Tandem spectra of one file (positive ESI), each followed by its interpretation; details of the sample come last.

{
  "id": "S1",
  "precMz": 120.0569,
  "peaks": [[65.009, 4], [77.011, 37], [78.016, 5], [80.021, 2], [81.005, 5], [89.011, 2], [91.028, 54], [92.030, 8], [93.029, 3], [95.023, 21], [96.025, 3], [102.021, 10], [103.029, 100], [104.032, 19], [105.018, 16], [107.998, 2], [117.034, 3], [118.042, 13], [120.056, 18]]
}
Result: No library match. Formula: undetermined. Precursor loses NH3 to 103.029. RT = 0.5 min

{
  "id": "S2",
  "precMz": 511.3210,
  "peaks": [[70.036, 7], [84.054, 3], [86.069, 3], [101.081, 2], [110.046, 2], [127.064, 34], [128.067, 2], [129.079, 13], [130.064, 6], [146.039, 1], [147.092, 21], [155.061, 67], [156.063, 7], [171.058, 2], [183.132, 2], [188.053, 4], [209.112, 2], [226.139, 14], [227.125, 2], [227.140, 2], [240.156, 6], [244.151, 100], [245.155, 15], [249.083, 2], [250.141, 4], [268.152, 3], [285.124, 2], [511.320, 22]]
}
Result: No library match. Formula: undetermined. Small ions: 155.061 C10H7N2+, 147.092 C9H11N2+. RT = 0.8 min

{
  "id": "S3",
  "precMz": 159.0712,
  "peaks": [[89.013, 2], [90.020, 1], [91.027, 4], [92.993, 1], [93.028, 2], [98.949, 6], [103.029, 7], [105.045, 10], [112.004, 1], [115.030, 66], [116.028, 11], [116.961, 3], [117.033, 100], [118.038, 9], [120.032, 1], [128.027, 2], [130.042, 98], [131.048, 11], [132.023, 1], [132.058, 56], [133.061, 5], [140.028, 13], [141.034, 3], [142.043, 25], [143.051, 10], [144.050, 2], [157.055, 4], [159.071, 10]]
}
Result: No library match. Formula: undetermined. Precursor loses NH3 to 142.043. RT = 0.8 min

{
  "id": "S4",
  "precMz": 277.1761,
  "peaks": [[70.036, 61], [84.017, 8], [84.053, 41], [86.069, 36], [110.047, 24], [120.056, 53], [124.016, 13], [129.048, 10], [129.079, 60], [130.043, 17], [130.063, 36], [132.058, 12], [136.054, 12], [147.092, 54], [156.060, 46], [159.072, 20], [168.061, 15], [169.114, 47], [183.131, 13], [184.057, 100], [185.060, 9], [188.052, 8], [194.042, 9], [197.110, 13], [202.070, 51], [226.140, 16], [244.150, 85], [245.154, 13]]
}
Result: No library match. Formula: undetermined. RT = 2.4 min

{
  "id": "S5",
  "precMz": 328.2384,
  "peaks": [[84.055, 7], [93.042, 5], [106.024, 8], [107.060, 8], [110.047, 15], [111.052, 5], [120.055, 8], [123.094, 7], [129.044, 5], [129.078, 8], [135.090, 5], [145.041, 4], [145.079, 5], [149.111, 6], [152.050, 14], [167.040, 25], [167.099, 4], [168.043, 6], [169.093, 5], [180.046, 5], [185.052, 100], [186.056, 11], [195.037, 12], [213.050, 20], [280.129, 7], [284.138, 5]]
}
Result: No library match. Formula: undetermined. Small ions: 129.044 C8H5N2+, 107.060 C6H7N2+. RT = 4.0 min

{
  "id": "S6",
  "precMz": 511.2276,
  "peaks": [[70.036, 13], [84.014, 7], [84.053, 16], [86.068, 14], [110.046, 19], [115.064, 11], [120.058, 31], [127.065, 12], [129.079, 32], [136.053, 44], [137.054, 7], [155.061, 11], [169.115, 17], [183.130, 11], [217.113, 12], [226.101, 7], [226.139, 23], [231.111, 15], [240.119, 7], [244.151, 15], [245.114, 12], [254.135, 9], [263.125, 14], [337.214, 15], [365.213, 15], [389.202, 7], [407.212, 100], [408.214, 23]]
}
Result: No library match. Formula: undetermined. RT = 4.4 min

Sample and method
Source: Staphylococcus sp.
Acquired on: impact HD
Material: culture extract of skin isolate
Medium: TSB
Extract: SPE HLB, 100% MeOH elution
Setting: human skin isolate
Dataset: Human Skin Microbiome Isolates
